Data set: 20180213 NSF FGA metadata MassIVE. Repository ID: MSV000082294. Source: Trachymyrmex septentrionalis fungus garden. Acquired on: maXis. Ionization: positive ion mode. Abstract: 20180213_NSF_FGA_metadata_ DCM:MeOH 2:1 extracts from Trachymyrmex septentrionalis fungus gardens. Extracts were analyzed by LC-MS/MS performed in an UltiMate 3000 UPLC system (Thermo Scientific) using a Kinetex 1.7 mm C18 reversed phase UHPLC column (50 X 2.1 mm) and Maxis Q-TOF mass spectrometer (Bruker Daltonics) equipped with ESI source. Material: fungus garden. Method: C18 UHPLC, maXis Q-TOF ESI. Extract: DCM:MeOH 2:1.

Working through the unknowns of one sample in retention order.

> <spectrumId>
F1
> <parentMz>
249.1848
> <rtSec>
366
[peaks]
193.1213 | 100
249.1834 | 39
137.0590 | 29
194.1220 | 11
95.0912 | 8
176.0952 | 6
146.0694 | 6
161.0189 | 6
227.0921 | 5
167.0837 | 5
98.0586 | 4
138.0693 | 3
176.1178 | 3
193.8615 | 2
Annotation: Ion formula probably C16H25O2+. This scan alone may not settle the call. (p = 0.90).
Peak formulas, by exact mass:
- 137.0590 = C8H9O2+ (C8H16 lost)
- 193.1213 = C12H17O2+ (C4H8 lost)
- 249.1834 = precursor

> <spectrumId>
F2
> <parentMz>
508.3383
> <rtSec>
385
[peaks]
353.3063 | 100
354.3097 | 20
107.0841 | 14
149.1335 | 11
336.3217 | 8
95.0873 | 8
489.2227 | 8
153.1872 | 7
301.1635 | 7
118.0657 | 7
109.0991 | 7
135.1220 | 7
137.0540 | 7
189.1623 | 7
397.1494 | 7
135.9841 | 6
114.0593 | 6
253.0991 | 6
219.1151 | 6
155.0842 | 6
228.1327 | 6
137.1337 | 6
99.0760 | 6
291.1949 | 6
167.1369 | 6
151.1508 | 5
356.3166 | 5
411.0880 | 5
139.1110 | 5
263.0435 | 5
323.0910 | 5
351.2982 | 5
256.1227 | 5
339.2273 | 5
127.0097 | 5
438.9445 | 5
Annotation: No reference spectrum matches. No confident formula. Low-mass fragments fit 149.1335 C11H17+, 118.0657 C8H8N+.

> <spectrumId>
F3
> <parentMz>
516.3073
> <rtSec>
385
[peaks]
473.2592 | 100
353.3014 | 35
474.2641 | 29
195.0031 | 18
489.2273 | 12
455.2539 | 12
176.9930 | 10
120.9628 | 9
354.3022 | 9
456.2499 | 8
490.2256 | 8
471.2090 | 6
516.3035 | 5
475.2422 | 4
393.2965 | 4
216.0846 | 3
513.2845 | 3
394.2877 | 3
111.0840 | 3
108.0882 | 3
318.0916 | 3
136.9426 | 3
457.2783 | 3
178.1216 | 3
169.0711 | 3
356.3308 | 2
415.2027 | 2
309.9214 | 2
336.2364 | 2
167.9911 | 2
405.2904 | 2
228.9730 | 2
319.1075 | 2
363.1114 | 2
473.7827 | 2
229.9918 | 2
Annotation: Ion C24H48NNaO7P+, likely [M+Na]+ of C24H48NO7P; structure open. Likely class: Glycerophospholipids. (p = 0.92).
Peak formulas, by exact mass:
- 195.0031 = C3H9NaO6P+
- 455.2539 = C22H41NaO6P+ (C2H7NO lost)
- 456.2499 = C21H40NNaO6P+ (C3H8O lost)
- 473.2592 = C22H43NaO7P+ (C2H5N lost)
- 516.3035 = precursor

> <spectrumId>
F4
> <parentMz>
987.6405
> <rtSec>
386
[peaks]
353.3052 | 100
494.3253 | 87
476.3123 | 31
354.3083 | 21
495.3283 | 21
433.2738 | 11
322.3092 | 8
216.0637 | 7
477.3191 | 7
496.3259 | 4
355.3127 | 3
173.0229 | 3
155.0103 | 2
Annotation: Ion formula probably C48H97N2O14P2+. Likely class: Glycerophospholipids. (p = 0.83).
Peak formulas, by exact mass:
- 322.3092 = C21H40NO+

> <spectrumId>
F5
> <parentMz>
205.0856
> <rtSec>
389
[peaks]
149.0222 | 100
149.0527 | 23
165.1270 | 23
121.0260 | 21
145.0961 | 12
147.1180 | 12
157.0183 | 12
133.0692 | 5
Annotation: Ion C12H13O3+, likely [M+H]+ of C12H12O3; structure open. Much of the strong signal is not assigned to this ion.

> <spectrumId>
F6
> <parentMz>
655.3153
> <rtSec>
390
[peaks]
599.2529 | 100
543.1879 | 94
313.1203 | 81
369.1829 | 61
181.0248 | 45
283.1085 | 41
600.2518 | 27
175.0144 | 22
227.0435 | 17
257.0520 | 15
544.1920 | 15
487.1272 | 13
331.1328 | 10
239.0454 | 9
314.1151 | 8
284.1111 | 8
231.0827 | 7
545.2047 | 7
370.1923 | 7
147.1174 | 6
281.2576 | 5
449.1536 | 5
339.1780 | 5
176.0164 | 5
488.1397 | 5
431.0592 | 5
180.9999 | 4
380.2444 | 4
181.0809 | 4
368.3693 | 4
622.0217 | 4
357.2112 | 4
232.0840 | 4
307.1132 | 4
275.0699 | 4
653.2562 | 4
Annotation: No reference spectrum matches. No confident formula. Precursor loses C4H8 to 599.2529. Low-mass fragments fit 147.1174 C11H15+.

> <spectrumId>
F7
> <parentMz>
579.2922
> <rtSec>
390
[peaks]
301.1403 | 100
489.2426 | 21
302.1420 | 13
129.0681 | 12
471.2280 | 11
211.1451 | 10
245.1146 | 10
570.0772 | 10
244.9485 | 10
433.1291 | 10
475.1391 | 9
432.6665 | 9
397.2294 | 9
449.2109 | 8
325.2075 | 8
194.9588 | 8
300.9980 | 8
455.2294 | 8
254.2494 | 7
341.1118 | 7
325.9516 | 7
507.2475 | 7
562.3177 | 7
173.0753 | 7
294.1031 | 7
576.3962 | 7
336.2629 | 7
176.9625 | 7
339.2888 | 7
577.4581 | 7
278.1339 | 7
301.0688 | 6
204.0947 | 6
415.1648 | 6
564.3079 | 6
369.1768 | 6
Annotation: Ion formula probably C32H44NaO8+. This scan alone may not settle the call. (p = 0.89).
Peak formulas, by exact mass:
- 176.9625 = C2H2NaO8+

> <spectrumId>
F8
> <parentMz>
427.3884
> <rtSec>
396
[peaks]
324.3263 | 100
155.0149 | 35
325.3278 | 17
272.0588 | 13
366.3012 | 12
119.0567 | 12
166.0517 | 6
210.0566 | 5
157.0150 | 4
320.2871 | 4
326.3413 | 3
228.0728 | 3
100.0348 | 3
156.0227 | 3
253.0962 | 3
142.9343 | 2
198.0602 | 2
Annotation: Ion formula probably C25H51N2O3+. (p = 0.60).
Peak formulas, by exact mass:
- 324.3263 = C21H42NO+ (C4H9NO2 lost)
Candidates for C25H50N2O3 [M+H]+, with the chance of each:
- carboxymethyl-dimethyl-[3-(octadecanoylamino)propyl]azanium, CCCCCCCCCCCCCCCCCC(=O)NCCC[N+](C)(C)CC(=O)[O-] 0.37
- CC(C)CCCCCCCCCCCCCCC(=O)NCCC[N+](C)(C)CC(=O)[O-] 0.04
- not listed 0.59

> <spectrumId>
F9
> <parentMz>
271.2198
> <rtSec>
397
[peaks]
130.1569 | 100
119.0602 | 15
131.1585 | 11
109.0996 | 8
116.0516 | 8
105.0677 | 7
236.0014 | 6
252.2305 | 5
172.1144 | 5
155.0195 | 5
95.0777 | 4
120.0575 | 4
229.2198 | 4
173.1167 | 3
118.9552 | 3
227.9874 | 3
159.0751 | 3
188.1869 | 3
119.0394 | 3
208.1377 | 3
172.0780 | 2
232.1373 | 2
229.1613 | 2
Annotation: Ion formula probably C15H31N2S+. Much of the strong signal is not assigned to this ion.

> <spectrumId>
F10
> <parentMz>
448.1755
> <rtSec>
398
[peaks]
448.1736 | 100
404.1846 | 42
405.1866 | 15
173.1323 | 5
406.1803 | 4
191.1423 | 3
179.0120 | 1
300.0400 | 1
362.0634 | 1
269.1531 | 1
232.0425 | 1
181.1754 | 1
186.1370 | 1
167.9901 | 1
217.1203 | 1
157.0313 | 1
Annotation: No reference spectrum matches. No confident formula. Precursor loses CO2 to 404.1846. Low-mass fragments fit 173.1323 C13H17+.

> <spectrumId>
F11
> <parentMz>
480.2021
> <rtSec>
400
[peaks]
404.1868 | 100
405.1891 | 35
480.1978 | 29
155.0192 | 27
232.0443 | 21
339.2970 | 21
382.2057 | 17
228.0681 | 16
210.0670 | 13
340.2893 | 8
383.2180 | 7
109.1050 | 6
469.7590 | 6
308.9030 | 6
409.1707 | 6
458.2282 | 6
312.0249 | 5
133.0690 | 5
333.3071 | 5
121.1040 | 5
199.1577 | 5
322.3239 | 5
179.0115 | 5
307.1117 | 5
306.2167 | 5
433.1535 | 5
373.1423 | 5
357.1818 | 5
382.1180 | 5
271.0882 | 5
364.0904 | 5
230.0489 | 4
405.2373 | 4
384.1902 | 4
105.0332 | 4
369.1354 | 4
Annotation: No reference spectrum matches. Ranked ion formulas (unconfirmed): C22H35NNaO7S+ (score 0.10, explains 66%).

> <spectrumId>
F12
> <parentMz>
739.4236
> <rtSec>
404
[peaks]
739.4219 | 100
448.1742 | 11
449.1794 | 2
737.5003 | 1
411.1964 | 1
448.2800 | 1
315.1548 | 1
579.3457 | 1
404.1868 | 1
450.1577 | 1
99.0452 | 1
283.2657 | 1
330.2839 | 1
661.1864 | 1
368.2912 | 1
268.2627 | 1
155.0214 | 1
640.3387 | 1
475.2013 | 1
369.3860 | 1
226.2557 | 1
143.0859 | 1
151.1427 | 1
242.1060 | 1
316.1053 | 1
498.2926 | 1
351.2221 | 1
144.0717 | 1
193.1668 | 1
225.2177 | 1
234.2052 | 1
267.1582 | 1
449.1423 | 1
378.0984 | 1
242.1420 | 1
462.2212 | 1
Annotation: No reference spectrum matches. No confident formula. Low-mass fragments fit 143.0859 C11H11+, 99.0452 C5H7O2+.

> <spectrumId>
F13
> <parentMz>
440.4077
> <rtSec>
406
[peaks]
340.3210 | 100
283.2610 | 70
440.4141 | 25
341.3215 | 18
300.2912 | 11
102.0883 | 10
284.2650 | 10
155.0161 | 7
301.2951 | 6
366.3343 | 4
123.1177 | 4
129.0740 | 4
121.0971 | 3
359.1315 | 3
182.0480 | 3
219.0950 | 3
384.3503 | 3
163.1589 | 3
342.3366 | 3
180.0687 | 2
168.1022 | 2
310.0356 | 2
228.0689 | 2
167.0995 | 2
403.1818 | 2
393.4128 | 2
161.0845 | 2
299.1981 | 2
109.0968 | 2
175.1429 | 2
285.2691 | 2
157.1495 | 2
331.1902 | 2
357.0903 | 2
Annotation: Ion C27H54NO3+, likely [M+H]+ of C27H53NO3; structure open. Likely class: Fatty Acyls. This scan alone may not settle the call. (p = 0.90).
Peak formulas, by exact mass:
- 283.2610 = C18H35O2+ (C9H19NO lost)
- 300.2912 = C18H38NO2+ (C9H16O lost)
- 340.3210 = C21H42NO2+ (C6H12O lost)
- 366.3343 = C23H44NO2+ (C4H10O lost)
- 440.4141 = precursor
Candidates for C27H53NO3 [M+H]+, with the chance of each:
- CCCCCCCCCCCCCCCC(=O)OCCN1C(C)(C)CC(O)CC1(C)C (in silico) 0.19
- not listed 0.81

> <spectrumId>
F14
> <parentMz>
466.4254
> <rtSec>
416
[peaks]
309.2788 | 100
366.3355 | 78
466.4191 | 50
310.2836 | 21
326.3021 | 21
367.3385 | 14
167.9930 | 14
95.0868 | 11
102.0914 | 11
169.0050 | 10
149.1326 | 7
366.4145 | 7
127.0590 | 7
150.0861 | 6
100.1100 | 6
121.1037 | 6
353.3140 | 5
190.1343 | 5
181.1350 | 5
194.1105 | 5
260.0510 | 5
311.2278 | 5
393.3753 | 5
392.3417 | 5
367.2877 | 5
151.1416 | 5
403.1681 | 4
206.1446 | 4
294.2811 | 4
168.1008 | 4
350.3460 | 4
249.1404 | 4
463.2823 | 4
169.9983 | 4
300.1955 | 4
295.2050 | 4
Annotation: Ion C29H56NO3+, likely [M+H]+ of C29H55NO3; structure open. (p = 0.81).
Peak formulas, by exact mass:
- 102.0914 = C5H12NO+
- 149.1326 = C11H17+
- 168.1008 = C9H14NO2+
- 309.2788 = C20H37O2+ (C9H19NO lost)
- 326.3021 = C20H40NO2+ (C9H16O lost)
- 366.3355 = C23H44NO2+ (C6H12O lost)
- 466.4191 = precursor
Candidates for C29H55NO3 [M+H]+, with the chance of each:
- CCCCCCCCC=CCCCCCCCC(=O)OCCN1C(C)(C)CC(O)CC1(C)C (in silico) 0.19
- not listed 0.81

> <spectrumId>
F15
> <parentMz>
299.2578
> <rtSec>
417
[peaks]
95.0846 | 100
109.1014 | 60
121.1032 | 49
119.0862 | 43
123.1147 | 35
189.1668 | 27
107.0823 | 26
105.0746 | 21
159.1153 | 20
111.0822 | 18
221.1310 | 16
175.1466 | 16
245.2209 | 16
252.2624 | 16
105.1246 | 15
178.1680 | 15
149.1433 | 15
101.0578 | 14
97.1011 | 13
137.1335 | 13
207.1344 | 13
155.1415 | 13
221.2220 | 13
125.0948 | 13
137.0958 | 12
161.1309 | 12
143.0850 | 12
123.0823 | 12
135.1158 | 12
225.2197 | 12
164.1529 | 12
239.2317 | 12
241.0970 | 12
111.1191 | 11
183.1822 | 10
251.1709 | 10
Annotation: Composition C18H35O3+; not identified further. Much of the strong signal is not assigned to this ion.

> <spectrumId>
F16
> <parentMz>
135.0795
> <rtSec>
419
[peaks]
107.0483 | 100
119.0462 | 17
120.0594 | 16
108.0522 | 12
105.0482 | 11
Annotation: Ion formula probably C9H11O+. (p = 0.78).
Peak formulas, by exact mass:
- 107.0483 = C7H7O+ (C2H4 lost)
Candidates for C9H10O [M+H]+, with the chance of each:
- Chavicol, C=CCc1ccc(O)cc1 0.07
- 2-ethyl-5-methyl-7-oxabicyclo[4.1.0]hepta-1,3,5-triene, CCc1ccc(C)c2c1O2 0.04
- not listed 0.89
